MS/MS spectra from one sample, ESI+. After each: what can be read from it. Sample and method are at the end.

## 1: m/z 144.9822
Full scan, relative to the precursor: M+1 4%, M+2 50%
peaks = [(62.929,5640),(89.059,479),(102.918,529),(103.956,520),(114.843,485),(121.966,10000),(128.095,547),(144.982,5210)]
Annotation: Likely inorganic or metal-containing ion. Confidence 0.80. tR 1864 s. Collision energy 25.

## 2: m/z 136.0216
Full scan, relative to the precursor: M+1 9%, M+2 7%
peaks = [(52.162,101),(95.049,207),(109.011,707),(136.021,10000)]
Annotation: Neutral losses: HCN to 109.011. Composition C7H6NS+; not identified further. Confidence 1.00. tR 1867 s. Collision energy 25.

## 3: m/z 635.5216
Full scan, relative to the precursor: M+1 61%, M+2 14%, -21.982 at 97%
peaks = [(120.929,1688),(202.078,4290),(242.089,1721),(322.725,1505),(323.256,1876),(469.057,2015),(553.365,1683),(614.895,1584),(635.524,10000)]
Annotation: Composition C37H72NaO6+; not identified further. Another ion of the same compound would help confirm this. tR 1875 s. Collision energy 25.

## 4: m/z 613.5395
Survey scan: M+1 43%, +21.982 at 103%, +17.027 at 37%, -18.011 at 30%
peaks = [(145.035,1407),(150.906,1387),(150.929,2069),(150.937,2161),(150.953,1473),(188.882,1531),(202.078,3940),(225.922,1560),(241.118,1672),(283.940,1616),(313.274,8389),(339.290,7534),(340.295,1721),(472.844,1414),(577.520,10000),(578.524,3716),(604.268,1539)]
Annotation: Neutral losses: 2 H2O to 577.520. Composition C37H73O6+; not identified further. tR 1875 s. Collision energy 25.

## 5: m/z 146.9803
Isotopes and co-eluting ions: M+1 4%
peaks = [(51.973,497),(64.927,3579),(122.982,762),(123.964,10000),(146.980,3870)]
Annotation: Likely inorganic or metal-containing ion. Confidence 0.65. tR 1877 s. Collision energy 25.

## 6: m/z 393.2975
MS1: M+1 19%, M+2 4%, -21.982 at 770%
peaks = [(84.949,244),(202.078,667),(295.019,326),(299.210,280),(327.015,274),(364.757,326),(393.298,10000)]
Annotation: Composition C22H42NaO4+; not identified further. Another ion of the same compound would help confirm this. tR 1894 s. Collision energy 25.

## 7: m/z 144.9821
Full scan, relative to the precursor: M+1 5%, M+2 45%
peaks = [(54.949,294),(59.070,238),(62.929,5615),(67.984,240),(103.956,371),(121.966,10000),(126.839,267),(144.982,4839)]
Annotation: Likely inorganic or metal-containing ion. Confidence 0.80. tR 1904 s. Collision energy 25.

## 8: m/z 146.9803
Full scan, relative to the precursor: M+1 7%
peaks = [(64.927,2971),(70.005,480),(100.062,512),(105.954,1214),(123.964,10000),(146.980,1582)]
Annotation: Likely inorganic or metal-containing ion. Confidence 0.80. tR 1904 s. Collision energy 25.

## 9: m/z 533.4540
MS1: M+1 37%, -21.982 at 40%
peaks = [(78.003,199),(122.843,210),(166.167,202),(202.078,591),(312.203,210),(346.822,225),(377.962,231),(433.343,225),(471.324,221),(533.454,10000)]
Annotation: Composition C32H62NaO4+; not identified further. Another ion of the same compound would help confirm this. tR 1920 s. Collision energy 25.

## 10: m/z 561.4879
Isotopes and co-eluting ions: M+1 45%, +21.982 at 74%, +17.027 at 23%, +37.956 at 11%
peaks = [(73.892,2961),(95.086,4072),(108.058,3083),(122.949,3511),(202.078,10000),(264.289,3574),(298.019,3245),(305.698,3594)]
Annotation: Ion formula probably C36H65O4+. tR 1922 s. Collision energy 25.

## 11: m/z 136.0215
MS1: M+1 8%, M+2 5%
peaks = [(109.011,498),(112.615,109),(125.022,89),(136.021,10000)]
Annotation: Neutral losses: HCN to 109.011. Ion formula probably C7H6NS+. A better scan would help confirm this. Confidence 0.90. tR 1926 s. Collision energy 25.

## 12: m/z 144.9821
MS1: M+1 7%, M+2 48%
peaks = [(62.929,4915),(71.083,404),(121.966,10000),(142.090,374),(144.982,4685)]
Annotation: Likely inorganic or metal-containing ion. Confidence 0.65. tR 1956 s. Collision energy 25.

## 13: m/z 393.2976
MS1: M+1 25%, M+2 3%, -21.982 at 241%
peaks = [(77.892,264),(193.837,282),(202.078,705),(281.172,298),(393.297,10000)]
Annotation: Ion formula probably C22H42NaO4+. tR 1969 s. Collision energy 25.

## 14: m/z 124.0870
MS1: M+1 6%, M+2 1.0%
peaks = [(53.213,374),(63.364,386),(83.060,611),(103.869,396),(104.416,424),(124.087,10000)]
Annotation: Composition C6H10N3+; not identified further. A better scan would help confirm this. tR 1970 s. Collision energy 25.

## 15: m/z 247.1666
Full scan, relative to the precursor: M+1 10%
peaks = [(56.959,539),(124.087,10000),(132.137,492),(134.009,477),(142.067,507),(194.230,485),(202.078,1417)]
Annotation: The ion at 124.087 would be the monomer if this is a proton-bound dimer. By mass alone: 124.087 C6H10N3+. Formula candidates: C12H19N6+, score 0.21. tR 1972 s. Collision energy 25.

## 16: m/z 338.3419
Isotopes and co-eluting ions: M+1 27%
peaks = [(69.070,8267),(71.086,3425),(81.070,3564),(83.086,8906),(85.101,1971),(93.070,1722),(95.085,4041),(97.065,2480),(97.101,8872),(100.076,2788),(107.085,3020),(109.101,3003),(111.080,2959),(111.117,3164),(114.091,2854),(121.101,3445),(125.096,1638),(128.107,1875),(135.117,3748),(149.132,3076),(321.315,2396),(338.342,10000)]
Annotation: Neutral losses: NH3 to 321.315. Ion C22H44NO+, likely [M+H]+ of C22H43NO; structure open. Likely class: Fatty Acyls. Confidence 0.95. tR 1985 s. Collision energy 25.

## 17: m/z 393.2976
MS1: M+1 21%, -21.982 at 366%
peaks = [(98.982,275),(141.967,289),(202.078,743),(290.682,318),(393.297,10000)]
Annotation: Composition C22H42NaO4+; not identified further. Another ion of the same compound would help confirm this. tR 2010 s. Collision energy 25.

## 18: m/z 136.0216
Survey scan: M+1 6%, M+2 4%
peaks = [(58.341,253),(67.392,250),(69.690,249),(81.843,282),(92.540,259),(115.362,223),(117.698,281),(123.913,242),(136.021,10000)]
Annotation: Ion formula probably C7H6NS+. A better scan would help confirm this. tR 2034 s. Collision energy 25.

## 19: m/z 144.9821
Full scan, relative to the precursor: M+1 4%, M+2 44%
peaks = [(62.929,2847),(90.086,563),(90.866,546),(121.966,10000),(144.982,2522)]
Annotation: Likely inorganic or metal-containing ion. Confidence 0.65. tR 2034 s. Collision energy 25.

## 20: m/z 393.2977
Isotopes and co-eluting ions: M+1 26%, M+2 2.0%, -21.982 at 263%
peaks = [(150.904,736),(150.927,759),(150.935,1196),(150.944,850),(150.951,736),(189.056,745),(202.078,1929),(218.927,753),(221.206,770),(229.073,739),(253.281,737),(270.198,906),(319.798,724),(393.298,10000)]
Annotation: Composition C22H42NaO4+; not identified further. A better scan would help confirm this. tR 2070 s. Collision energy 25.

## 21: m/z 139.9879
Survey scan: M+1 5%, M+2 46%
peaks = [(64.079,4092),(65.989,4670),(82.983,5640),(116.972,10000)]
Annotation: Likely inorganic or metal-containing ion. A better scan would help confirm this. Confidence 0.78. tR 2070 s. Collision energy 25.

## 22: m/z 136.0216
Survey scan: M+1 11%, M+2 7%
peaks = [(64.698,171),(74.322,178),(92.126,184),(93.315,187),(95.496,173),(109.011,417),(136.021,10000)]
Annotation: Neutral losses: HCN to 109.011. Ion formula probably C7H6NS+. A better scan would help confirm this. tR 2074 s. Collision energy 25.

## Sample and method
Species: Homo sapiens
Mass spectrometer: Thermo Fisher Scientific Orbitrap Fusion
This injection: clinical group: maternal vitamin D deficient (25-D <20 ng/mL); material: infant stool; extract: methanol; chromatography: Reversed phase; Phenomenex Luna C18 (100 mm x 1 mm, 3-micron, 100 angstrom Pore); sample source: Infant Stool MS Ionization
Data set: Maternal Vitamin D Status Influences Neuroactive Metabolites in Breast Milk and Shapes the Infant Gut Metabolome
